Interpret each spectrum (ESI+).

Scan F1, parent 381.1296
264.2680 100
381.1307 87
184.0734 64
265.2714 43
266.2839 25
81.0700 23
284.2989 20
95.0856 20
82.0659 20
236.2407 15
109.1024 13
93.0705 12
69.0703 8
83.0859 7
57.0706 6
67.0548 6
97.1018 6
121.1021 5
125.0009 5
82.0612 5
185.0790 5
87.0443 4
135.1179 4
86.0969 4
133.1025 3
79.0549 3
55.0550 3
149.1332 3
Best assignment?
Small ions: 121.1021 C9H13+, 97.1018 C7H13+, 95.0856 C7H11+, 93.0705 C7H9+, 83.0859 C6H11+, 82.0659 C5H8N+, 81.0700 C6H9+, 69.0703 C5H9+, 67.0548 C5H7+, 57.0706 C4H9+. Retention time: 5.0 min.

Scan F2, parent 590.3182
104.1069 100 C5H14NO+
531.2485 25 C27H41NaO7P+ loss of C3H9N
86.0964 19 C5H12N+
146.9818 18 C2H5NaO4P+
532.2529 10
105.1115 5
184.0733 4
89.0596 3
Identity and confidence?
Tentatively the lipid LPC 22:6 (C30H50NO7P, [M+Na]+). (p = 0.69). Retention time: 5.0 min.

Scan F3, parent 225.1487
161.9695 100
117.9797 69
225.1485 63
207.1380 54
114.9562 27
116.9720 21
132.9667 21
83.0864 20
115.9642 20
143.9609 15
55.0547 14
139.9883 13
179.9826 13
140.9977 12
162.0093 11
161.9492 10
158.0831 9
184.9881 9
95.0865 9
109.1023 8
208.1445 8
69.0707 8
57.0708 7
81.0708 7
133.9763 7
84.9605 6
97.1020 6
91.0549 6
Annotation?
Ion formula probably C13H21O3+. This spectrum alone may not be enough to confirm it. Much of the strong signal is not assigned to this ion. Retention time: 5.0 min.

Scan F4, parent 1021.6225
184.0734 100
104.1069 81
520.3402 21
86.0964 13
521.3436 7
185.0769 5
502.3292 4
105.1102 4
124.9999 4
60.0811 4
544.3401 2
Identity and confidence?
Small ions: 104.1069 C5H14NO+, 86.0964 C5H12N+. Retention time: 5.0 min.

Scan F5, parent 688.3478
184.0734 100 C5H15NO4P+
385.2735 19
122.0601 11 C7H8NO+
86.0965 11 C5H12N+
188.0918 11 C8H14NO4+
152.0705 9 C8H10NO2+
86.0600 9 C4H8NO+
140.0705 7 C7H10NO2+
67.0545 6 C5H7+
91.0541 6 C7H7+
79.0543 6 C6H7+
170.0809 6 C8H12NO3+
93.0698 5 C7H9+
220.0367 5 C7H11NO5P+
105.0699 4 C8H9+
81.0699 4 C6H9+
110.0602 4 C6H8NO+
125.0000 4 C2H6O4P+
386.2754 4
95.0853 4
134.0602 4
604.3026 4
119.0869 3
184.0508 3
117.0711 3
131.0872 3
586.3039 3
145.1030 3
Identity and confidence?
Tentatively CCC=CCC=CCC=CCC=CCC=CCC=CCCC(=O)OC(CO)COP(=O)(O)OCCNCC1(O)OCC(O)C(O)C1O or a related isomer (C33H54NO12P, [M+H]+). A better scan would help confirm this. (p = 0.51). Retention time: 4.9 min.
Chance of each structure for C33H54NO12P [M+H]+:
CCC=CCC=CCC=CCC=CCC=CCC=CCCC(=O)OCC(O)COP(=O)(O)OCCNCC1(O)OCC(O)C(O)C1O, p=0.26
CCC=CCC=CCC=CCC=CCC=CCC=CCCC(=O)OC(CO)COP(=O)(O)OCCNCC1(O)OCC(O)C(O)C1O, p=0.21
something else, p=0.53

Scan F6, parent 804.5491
184.0734 100
146.9818 30 C2H5NaO4P+
86.0964 29 C5H12N+
621.4858 7
124.9999 5
95.0854 3
104.1069 3
622.4866 3
60.0812 3
Identity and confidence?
Ion formula probably C44H80NNaO8P+. Class: Glycerophospholipids. (p = 0.88). Retention time: 5.0 min.

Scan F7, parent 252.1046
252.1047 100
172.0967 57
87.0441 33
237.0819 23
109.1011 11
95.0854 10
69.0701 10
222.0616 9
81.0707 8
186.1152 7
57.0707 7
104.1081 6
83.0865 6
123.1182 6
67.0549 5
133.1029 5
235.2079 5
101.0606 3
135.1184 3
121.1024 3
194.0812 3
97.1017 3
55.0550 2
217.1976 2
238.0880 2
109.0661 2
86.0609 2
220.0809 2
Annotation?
Small ions: 109.1011 C8H13+, 101.0606 C5H9O2+, 95.0854 C7H11+, 87.0441 C4H7O2+, 83.0865 C6H11+, 81.0707 C6H9+, 69.0701 C5H9+, 67.0549 C5H7+, 57.0707 C4H9+. Retention time: 5.0 min.

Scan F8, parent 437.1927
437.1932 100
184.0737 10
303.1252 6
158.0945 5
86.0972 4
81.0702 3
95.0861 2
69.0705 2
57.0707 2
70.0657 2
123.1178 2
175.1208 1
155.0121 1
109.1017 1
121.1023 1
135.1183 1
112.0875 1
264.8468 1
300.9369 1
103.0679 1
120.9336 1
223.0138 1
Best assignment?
Small ions: 123.1178 C9H15+, 109.1017 C8H13+, 95.0861 C7H11+, 86.0972 C5H12N+, 81.0702 C6H9+, 70.0657 C4H8N+, 69.0705 C5H9+, 57.0707 C4H9+. Retention time: 5.0 min.

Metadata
Source: Homo sapiens
Mass spectrometer: Q Exactive
Study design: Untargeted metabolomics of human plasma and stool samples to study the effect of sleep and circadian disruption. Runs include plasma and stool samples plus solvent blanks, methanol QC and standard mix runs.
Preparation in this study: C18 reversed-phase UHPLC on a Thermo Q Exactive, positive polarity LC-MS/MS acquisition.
Run details: material: blood plasma; method: C18 RP-UHPLC, positive mode, Q Exactive
Project: ONR HumanStudy
